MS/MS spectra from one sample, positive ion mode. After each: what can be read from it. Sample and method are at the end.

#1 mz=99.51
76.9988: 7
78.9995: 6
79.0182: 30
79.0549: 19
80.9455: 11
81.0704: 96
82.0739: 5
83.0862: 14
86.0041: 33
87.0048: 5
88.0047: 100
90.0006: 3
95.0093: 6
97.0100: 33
No confident formula. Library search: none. Eluted at 3.5 min.

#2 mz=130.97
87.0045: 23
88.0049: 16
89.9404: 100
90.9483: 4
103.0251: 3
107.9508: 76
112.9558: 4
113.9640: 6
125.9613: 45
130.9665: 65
Likely inorganic or metal-containing ion. Confidence 0.80. Eluted at 3.5 min.

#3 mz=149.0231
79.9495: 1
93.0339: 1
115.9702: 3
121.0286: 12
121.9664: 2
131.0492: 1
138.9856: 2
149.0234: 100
No confident formula. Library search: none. Eluted at 3.5 min.

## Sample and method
Mass spectrometer: Q Exactive
Dose: 10 nM
Run type: standard
Material: mixture of 137 standard compounds
Method: Q Exactive
Title: 137 Standarts QE No Background
